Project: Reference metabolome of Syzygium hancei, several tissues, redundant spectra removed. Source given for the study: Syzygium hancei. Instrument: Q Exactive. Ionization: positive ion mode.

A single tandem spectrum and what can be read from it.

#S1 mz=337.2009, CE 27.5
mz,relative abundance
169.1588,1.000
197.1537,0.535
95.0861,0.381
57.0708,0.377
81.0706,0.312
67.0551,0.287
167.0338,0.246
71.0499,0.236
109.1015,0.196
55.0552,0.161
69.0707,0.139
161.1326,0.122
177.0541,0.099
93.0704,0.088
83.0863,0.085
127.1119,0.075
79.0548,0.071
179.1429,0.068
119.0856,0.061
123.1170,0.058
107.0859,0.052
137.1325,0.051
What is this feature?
Ion formula probably C19H29O5+.
Peaks: 197.1537 C12H21O2+ | 179.1429 C12H19O+ | 177.0541 C10H9O3+ | 169.1588 C11H21O+ | 167.0338 C8H7O4+ | 161.1326 C12H17+ | 137.1325 C10H17+ | 127.1119 C8H15O+ | 123.1170 C9H15+ | 119.0856 C9H11+ | 109.1015 C8H13+ | 107.0859 C8H11+ | 95.0861 C7H11+ | 93.0704 C7H9+ | 83.0863 C6H11+ | 81.0706 C6H9+ | 79.0548 C6H7+ | 71.0499 C4H7O+ | 69.0707 C5H9+ | 67.0551 C5H7+ | 57.0708 C4H9+ | 55.0552 C4H7+
